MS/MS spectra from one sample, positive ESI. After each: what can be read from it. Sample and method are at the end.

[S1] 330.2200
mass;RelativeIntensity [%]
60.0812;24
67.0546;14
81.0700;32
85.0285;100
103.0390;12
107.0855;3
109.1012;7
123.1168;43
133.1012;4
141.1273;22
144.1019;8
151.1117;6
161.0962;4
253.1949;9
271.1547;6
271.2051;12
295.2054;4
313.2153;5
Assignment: By mass alone: 151.1117 C10H15O+, 144.1019 C7H14NO2+, 141.1273 C9H17O+, 123.1168 C9H15+, 109.1012 C8H13+, 103.0390 C4H7O3+, 85.0285 C4H5O2+, 81.0700 C6H9+, 67.0546 C5H7+, 60.0812 C3H10N+. Formula: undetermined. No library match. RT 221 s.

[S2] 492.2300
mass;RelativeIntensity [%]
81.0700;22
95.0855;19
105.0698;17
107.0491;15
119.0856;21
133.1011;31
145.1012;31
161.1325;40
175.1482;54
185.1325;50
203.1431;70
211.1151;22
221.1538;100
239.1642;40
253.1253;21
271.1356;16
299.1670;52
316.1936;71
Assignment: By mass alone: 161.1325 C12H17+, 145.1012 C11H13+, 133.1011 C10H13+, 119.0856 C9H11+, 107.0491 C7H7O+, 105.0698 C8H9+, 95.0855 C7H11+, 81.0700 C6H9+. Formula: undetermined. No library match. RT 217 s.

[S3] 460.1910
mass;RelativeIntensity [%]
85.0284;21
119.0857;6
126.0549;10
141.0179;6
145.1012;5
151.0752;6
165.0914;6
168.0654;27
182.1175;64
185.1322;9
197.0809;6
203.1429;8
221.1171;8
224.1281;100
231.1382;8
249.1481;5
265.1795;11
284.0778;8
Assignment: By mass alone: 168.0654 C8H10NO3+, 165.0914 C10H13O2+, 145.1012 C11H13+, 126.0549 C6H8NO2+, 119.0857 C9H11+, 85.0284 C4H5O2+. Formula candidates: C19H30N3O10+ 0.15. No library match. RT 203 s.

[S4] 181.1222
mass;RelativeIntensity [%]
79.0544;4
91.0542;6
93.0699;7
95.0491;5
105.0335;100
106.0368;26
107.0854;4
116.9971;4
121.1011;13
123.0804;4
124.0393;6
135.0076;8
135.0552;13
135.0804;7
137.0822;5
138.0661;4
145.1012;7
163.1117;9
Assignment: Composition C11H17O2+; not identified further. Much of the strong signal is not assigned to this ion. RT 195 s.

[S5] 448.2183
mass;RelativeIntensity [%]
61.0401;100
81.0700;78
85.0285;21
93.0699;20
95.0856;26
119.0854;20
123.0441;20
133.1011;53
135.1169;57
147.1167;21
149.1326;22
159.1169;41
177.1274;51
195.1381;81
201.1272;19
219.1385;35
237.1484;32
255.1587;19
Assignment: By mass alone: 159.1169 C12H15+, 149.1326 C11H17+, 147.1167 C11H15+, 135.1169 C10H15+, 133.1011 C10H13+, 123.0441 C7H7O2+, 119.0854 C9H11+, 95.0856 C7H11+, 93.0699 C7H9+, 85.0285 C4H5O2+, 81.0700 C6H9+. Formula: undetermined. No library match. RT 210 s.

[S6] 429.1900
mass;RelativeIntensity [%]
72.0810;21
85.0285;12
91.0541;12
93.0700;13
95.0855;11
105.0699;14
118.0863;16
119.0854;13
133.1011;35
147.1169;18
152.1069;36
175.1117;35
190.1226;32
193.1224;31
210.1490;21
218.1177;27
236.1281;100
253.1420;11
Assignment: By mass alone: 152.1069 C9H14NO+, 147.1169 C11H15+, 133.1011 C10H13+, 119.0854 C9H11+, 118.0863 C5H12NO2+, 105.0699 C8H9+, 95.0855 C7H11+, 93.0700 C7H9+, 91.0541 C7H7+, 85.0285 C4H5O2+, 72.0810 C4H10N+. Formula: undetermined. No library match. RT 192 s.

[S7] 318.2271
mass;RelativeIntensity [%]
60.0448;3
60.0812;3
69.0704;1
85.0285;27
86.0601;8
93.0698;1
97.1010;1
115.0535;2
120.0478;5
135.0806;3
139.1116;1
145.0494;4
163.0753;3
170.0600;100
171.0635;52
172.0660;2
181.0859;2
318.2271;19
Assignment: Ion formula probably C16H32NO5+. RT 193 s.

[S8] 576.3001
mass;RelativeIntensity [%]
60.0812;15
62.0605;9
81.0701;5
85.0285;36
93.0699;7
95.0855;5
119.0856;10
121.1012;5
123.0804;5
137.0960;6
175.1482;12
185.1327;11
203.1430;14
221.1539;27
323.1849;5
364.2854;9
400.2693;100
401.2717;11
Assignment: Likely formula C27H45NO12 ([M+H]+, ion C27H46NO12+). Confidence 0.86. RT 228 s.
Annotated peaks: m/z 400.2693 C21H38NO6+; m/z 364.2854 C22H38NO3+; m/z 323.1849 C18H27O5+; m/z 221.1539 C14H21O2+; m/z 203.1430 C14H19O+; m/z 185.1327 C14H17+; m/z 175.1482 C13H19+; m/z 137.0960 C9H13O+; m/z 123.0804 C8H11O+; m/z 121.1012 C9H13+; m/z 119.0856 C9H11+; m/z 95.0855 C7H11+; m/z 93.0699 C7H9+; m/z 85.0285 C4H5O2+; m/z 81.0701 C6H9+; m/z 62.0605 C2H8NO+; m/z 60.0812 C3H10N+

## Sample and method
Sample origin: Homo sapiens
MS platform: Q Exactive
Preparation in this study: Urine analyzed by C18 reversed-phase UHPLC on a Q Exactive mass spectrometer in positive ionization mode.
Material: urine
Method: C18 RP-UHPLC positive mode, Q Exactive
Clinical group: healthy
Data set: SEED Grants - - Urine
